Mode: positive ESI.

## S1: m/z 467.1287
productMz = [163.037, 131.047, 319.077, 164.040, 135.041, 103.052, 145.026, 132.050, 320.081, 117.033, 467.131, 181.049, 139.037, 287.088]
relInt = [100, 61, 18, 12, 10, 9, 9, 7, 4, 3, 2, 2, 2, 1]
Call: Tentatively O=C(C=Cc1ccccc1)OC1CC(O)(C(=O)O)CC(OC(=O)C=Cc2ccc(O)c(O)c2)C1O or a related isomer (C25H24O10, [M+H-H2O]+). Confidence 0.52. It comes off at 4.9 min.
Structure candidates, most likely first: O=C(C=Cc1ccccc1)OC1CC(O)(C(=O)O)CC(OC(=O)C=Cc2ccc(O)c(O)c2)C1O as [M+H-H2O]+ 0.36; O=C(C=Cc1ccccc1)OC1CC(O)(C(=O)O)CC(O)C1OC(=O)C=Cc1ccc(O)c(O)c1 as [M+H-H2O]+ (in silico) 0.06; O=C(C=Cc1ccc(O)c(O)c1)OC1C=C(C(=O)O)CC(OC(=O)C=Cc2ccccc2)C1O as [M+H]+ (in silico) 0.04; O=C(C=Cc1ccccc1)OC1CC(C(=O)O)=CC(O)C1OC(=O)C=Cc1ccc(O)c(O)c1 as [M+H]+ (in silico) 0.03; not listed 0.51

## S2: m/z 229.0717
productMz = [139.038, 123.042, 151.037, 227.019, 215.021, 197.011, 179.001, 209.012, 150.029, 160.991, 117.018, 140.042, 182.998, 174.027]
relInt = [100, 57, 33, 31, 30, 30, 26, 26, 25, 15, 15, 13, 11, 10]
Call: Ranked ion formulas (unconfirmed): C11H9N4O2+ 0.54; C10H13O6+ 0.14. Top candidate: [M+H]+ of C11H8N4O2. If C11H9N4O2+: peaks explained: 150.029 C6H4N3O2+, 123.042 C7H7O2+. It comes off at 3.1 min.

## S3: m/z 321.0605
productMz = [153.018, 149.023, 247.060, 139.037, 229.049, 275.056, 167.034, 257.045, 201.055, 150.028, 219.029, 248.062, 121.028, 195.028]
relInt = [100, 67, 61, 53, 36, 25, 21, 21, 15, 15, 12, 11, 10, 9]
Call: Precursor loses CH2O2 to 275.056, CH2O2 + H2O to 257.045, C2H2O3 to 247.060. [M+H]+ of C15H12O8; best candidate, uncertain: Dihydromyricetin, O=C1c2c(O)cc(O)cc2OC(c2cc(O)c(O)c(O)c2)C1O. Confidence 0.64. It comes off at 2.9 min.
Structure candidates for C15H12O8 [M+H]+, most likely first: Dihydromyricetin, O=C1c2c(O)cc(O)cc2OC(c2cc(O)c(O)c(O)c2)C1O 0.64; O=C1C(O)c2c(O)cc(O)cc2OC1c1ccc(O)c(O)c1O 0.15; O=C1c2c(O)cc(O)cc2OC(c2cc(O)c(O)cc2O)C1O 0.05; O=C1c2c(O)cc(O)cc2OC(c2c(O)cc(O)cc2O)C1O 0.05; not listed 0.11

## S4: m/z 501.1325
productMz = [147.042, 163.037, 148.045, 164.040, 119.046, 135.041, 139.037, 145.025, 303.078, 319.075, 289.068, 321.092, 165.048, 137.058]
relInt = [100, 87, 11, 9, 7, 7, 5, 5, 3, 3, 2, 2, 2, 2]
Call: Best ion formula, uncertain: C25H25O11+. This scan alone may not settle the call. Confidence 0.76. It comes off at 4.2 min.

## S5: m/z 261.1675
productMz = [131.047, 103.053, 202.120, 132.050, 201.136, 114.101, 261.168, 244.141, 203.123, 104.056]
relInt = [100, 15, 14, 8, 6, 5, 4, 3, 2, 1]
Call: Ion C14H21N4O+, likely [M+H]+ of C14H20N4O; structure open. This scan alone may not settle the call. Confidence 0.77. It comes off at 3.7 min.
Structure candidates for C14H20N4O [M+H]+, most likely first: N-[4-(diaminomethylideneamino)butyl]-3-phenylprop-2-enamide, N=C(N)NCCCCNC(=O)C=Cc1ccccc1 (in silico) 0.17; not listed 0.83

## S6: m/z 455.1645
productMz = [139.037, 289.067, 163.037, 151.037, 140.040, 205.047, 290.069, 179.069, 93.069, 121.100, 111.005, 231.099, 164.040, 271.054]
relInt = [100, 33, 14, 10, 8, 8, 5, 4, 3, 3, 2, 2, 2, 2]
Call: Best ion formula, uncertain: C25H27O8+. This scan alone may not settle the call. Confidence 0.67. It comes off at 4.4 min.

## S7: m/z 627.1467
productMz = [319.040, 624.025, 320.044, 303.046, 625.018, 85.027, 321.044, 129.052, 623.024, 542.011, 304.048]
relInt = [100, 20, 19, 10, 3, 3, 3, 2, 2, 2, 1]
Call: Precursor loses C12H20O10 to 303.046. Best ion formula, uncertain: C27H31O17+. This scan alone may not settle the call. Confidence 0.79. It comes off at 3.6 min.

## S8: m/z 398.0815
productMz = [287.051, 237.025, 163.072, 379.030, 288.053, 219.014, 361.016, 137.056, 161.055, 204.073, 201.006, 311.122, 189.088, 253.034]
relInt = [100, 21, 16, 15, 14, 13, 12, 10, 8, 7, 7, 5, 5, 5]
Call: Ranked ion formulas (unconfirmed): C16H20N3O5S2+ 0.15. It comes off at 3.9 min.

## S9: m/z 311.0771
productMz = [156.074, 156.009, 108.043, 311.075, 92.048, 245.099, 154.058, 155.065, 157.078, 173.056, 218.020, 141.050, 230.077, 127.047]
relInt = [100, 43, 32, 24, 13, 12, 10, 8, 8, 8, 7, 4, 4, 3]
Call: Ion formula C12H15N4O4S+; adduct and structure open. This scan alone may not settle the call. It comes off at 4.4 min.

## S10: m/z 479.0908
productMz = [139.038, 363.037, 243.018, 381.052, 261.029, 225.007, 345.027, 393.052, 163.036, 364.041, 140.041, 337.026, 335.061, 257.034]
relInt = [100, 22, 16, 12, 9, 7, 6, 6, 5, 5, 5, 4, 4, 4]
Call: No confident match or formula. It comes off at 1.5 min.

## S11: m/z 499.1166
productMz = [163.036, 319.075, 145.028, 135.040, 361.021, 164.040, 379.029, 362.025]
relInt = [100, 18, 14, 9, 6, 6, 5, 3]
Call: Best ion formula, uncertain: C25H23O11+. This scan alone may not settle the call. Much of the strong signal is not assigned to this ion. It comes off at 4.0 min.

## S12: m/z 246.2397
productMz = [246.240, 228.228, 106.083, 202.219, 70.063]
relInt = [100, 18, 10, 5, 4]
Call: Precursor loses H2O to 228.228. Ion formula C14H32NO2+; adduct and structure open. This scan alone may not settle the call. It comes off at 5.1 min.

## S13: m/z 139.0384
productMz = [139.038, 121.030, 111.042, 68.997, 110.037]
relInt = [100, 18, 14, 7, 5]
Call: Precursor loses CO to 111.042. Fragment formulas: 111.042 C6H7O2+, 68.997 C3HO2+. Ion C7H7O3+, likely [M+H]+ of C7H6O3; structure open. Confidence 0.89. It comes off at 1.5 min.
Structure candidates for C7H6O3 [M+H]+, most likely first: 2,4-Dihydroxybenzaldehyde, O=Cc1ccc(O)cc1O 0.27; 2-(2-oxopropylidene)furan-3-one, CC(=O)C=C1OC=CC1=O 0.05; Salicylic acid, O=C(O)c1ccccc1O 0.05; not listed 0.63

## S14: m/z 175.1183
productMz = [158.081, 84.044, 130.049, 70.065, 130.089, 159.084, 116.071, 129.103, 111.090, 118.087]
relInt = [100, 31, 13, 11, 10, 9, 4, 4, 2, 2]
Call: Best ion formula, uncertain: C6H15N4O2+. The call may need more than this one scan. It comes off at 0.2 min.

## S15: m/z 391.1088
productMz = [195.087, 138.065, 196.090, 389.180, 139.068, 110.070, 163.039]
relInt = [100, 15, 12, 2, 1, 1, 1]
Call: Ranked ion formulas (unconfirmed): C13H19N4O10+ 0.20. It comes off at 2.2 min.

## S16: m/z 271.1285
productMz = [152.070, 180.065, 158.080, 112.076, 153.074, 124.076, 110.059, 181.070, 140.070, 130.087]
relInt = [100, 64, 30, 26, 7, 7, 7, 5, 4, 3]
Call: Precursor loses C3H9NO2 to 180.065. Ion C12H19N2O5+, likely [M+H]+ of C12H18N2O5; structure open. Confidence 0.85. It comes off at 1.3 min.
Structure candidates for C12H18N2O5 [M+H]+, most likely first: C#CCC(NC(=O)CCC(NCC)C(=O)O)C(=O)O (in silico) 0.13; C#CCC(NC(=O)CCC(C(=O)O)N(C)C)C(=O)O (in silico) 0.05; not listed 0.82

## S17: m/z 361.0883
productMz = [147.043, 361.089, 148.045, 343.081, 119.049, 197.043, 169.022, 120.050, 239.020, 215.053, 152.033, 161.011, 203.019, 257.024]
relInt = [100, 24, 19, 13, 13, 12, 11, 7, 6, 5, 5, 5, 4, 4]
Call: Likely O=C(C=Cc1ccc(O)cc1)OC1CC(O)(C(=O)O)CC(O)C1O (C16H18O8, [M+Na]+). Confidence 0.72. It comes off at 3.1 min.
Structure candidates for C16H18O8 [M+Na]+, most likely first: O=C(C=Cc1ccc(O)cc1)OC1CC(O)(C(=O)O)CC(O)C1O 0.72; 4-P-Coumaroylquinic acid, O=C(C=Cc1ccc(O)cc1)OC1C(O)CC(O)(C(=O)O)CC1O 0.04; not listed 0.24

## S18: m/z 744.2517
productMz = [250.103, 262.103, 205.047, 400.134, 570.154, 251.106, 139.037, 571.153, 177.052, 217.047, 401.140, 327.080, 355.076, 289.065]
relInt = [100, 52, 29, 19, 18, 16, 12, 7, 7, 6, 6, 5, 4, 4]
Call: Ranked ion formulas (unconfirmed): C29H46NO21+ 0.31. It comes off at 3.5 min.

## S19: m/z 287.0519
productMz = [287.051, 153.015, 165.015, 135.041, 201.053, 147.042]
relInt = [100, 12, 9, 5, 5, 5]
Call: Precursor loses C3H2O3 to 201.053. Best ion formula, uncertain: C13H12NaO6+. Confidence 0.51. It comes off at 5.0 min.

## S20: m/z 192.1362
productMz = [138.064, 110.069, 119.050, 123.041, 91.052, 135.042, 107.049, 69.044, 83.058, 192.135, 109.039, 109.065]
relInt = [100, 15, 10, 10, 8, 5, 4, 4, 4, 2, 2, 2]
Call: Best ion formula, uncertain: C12H18NO+. Much of the strong signal is not assigned to this ion. It comes off at 5.3 min.

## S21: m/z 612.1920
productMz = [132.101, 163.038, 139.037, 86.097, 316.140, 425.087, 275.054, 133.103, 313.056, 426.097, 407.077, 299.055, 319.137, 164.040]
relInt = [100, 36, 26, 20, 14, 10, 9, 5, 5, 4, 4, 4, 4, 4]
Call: Ranked ion formulas (unconfirmed): C27H34NO15+ 0.58. If C27H34NO15+: assigned ions: 425.087 C15H21O14+, 316.140 C14H22NO7+, 313.056 C13H13O9+, 275.054 C14H11O6+, 163.038 C9H7O3+, 139.037 C7H7O3+. It comes off at 0.4 min.

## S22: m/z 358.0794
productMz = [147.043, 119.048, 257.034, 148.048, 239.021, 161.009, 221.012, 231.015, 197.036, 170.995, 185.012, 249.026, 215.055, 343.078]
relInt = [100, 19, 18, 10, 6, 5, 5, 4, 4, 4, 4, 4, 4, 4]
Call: No annotation. It comes off at 3.1 min.

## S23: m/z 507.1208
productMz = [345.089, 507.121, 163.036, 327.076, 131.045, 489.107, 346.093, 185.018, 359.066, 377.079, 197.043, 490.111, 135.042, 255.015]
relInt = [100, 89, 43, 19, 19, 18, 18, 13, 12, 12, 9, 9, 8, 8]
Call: Precursor loses H2O to 489.107. Tentatively O=C(C=Cc1ccccc1)OC1CC(O)(C(=O)O)CC(OC(=O)C=Cc2ccc(O)c(O)c2)C1O or a related isomer (C25H24O10, [M+Na]+). Confidence 0.52. It comes off at 4.9 min.
Structure candidates for C25H24O10 [M+Na]+, most likely first: O=C(C=Cc1ccccc1)OC1CC(O)(C(=O)O)CC(OC(=O)C=Cc2ccc(O)c(O)c2)C1O 0.20; O=C(C=Cc1ccccc1)OC1CC(O)(C(=O)O)CC(O)C1OC(=O)C=Cc1ccc(O)c(O)c1 (in silico) 0.04; not listed 0.76

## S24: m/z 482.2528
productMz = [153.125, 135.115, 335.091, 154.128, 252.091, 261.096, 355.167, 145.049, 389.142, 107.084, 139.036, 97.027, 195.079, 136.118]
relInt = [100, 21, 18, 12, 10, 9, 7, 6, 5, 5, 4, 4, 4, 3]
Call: Best ion formula, uncertain: C21H40NO11+. This ion alone may not settle the call. Confidence 0.56. It comes off at 3.9 min.

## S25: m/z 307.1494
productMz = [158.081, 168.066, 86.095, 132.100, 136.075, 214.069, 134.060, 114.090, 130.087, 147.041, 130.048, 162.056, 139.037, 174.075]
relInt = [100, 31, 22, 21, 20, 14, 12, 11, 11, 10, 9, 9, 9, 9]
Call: Low-mass fragments fit 130.087 C6H12NO2+, 86.095 C5H12N+. It comes off at 0.4 min.

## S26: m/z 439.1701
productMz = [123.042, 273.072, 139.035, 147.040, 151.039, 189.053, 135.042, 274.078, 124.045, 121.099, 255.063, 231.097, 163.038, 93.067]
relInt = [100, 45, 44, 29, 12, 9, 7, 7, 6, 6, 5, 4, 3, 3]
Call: Best ion formula, uncertain: C25H27O7+. Confidence 0.62. It comes off at 4.7 min.

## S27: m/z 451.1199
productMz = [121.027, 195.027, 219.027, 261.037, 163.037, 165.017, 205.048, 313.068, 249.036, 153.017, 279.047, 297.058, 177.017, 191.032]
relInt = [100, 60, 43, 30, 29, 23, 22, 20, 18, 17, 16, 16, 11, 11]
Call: Assigned ions: 195.027 C9H7O5+, 121.027 C7H5O2+. [M+H]+ of C21H22O11; best candidate, uncertain: 6C-glucosyl-2-hydroxynaringenin, O=C(CC(=O)c1c(O)cc(O)c(C2OC(CO)C(O)C(O)C2O)c1O)c1ccc(O)cc1. Confidence 0.56. It comes off at 3.3 min.
Structure candidates for C21H22O11 [M+H]+, most likely first: 6C-glucosyl-2-hydroxynaringenin, O=C(CC(=O)c1c(O)cc(O)c(C2OC(CO)C(O)C(O)C2O)c1O)c1ccc(O)cc1 0.56; O=C1CC(O)(c2ccc(O)cc2)Oc2c1c(O)cc(O)c2C1OC(CO)C(O)C(O)C1O 0.05; not listed 0.39

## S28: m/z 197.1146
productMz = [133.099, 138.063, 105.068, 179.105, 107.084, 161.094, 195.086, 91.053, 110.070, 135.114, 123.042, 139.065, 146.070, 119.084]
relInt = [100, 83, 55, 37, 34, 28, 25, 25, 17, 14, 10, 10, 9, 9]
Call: Precursor loses H2O to 179.105, 2 H2O to 161.094, CH2O2 + H2O to 133.099. [M+H]+ of C11H16O3; best candidate, uncertain: Loliolide, CC1(C)CC(O)CC2(C)OC(=O)C=C12. Confidence 0.64. It comes off at 3.7 min.
Structure candidates for C11H16O3 [M+H]+, most likely first: Loliolide, CC1(C)CC(O)CC2(C)OC(=O)C=C12 0.64; CC1(C)CC2=CC(=O)OC2C(C)(O)C1 0.06; not listed 0.30

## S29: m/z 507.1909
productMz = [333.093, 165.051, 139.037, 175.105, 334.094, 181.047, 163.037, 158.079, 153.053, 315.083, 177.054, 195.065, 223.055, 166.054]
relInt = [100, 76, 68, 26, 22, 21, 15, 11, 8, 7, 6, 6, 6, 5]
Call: Ion C24H31N2O10+, likely [M+H]+ of C24H30N2O10; structure open. Confidence 0.79. It comes off at 3.4 min.

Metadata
Source given for the study: food fermentation metagenome
Mass spectrometer: maXis
Sample: food item: Pear & Pomegranate; method: C18 RP-UHPLC, positive mode, maXis Impact; material: plant; extract: ethanol
Dataset: GFOP - Food - Plate6 chocolate tea egg
